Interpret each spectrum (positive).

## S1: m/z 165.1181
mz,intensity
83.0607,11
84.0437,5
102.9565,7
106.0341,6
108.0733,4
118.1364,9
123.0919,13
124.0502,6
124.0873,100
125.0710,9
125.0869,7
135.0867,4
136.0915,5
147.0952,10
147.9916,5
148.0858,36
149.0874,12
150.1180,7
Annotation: Unassigned. tR 556 s.

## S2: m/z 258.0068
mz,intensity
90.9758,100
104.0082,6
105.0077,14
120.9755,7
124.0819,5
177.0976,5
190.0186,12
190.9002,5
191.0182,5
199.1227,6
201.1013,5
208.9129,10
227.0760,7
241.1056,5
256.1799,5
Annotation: Reads as inorganic or metal-containing ion. This scan alone may not settle the call. Confidence 0.78. tR 556 s.

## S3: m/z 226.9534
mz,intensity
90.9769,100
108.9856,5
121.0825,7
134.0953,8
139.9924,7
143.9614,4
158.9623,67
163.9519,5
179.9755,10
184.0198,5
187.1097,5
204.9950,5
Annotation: Probably not a sample metabolite as such: salt cluster ion, C3HO4F3Na3+. Confidence 0.97. tR 556 s.

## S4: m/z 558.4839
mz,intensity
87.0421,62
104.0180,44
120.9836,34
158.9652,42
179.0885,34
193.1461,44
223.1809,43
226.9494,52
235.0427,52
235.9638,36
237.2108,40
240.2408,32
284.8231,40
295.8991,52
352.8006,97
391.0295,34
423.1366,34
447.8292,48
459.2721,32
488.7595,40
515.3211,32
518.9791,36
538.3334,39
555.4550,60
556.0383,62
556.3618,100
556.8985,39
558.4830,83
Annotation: The ion is C34H65NNaO3+. Another ion of the same compound would help confirm this. Some main peaks are unassigned, so the spectrum may be mixed. tR 557 s.

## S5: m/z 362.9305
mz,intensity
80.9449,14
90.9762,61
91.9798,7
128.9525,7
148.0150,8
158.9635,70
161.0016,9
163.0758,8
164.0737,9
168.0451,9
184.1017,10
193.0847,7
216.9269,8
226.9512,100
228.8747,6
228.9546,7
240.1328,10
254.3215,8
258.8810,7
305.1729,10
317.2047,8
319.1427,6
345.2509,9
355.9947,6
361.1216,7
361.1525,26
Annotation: Reads as inorganic or metal-containing ion. Confidence 0.80. tR 558 s.

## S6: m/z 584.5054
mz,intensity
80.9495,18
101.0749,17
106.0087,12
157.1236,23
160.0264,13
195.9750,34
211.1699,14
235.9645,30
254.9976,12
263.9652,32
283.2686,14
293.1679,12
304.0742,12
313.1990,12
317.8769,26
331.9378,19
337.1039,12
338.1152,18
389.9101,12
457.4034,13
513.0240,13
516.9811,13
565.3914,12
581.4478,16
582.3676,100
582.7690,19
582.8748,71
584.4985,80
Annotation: Tentative composition C36H67NNaO3+. Another ion of the same compound would help confirm this. Some main peaks are unassigned, so the spectrum may be mixed. tR 561 s.

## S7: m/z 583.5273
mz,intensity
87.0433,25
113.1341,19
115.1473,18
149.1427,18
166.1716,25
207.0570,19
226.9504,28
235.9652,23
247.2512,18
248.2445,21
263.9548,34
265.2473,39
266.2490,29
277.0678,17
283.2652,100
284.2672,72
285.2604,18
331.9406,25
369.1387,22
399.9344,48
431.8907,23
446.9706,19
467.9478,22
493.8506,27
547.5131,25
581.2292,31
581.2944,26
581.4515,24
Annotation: Tentative composition C36H71O5+. This scan alone may not settle the call. Some main peaks are unassigned, so the spectrum may be mixed. tR 563 s.

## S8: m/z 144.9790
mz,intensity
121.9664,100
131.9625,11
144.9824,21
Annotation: Reads as inorganic or metal-containing ion. This scan alone may not settle the call. Confidence 0.64. tR 563 s.

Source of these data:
Sample origin: Homo sapiens
Instrument: impact
This injection: time: day 18; material: feces; method: C18 reverse phase, ESI positive, Maxis Impact HD; clinical group: healthy; extract: ethanol-water (9:1)
Title: Malawi Legume Study
Keywords: Stool, metabolomics
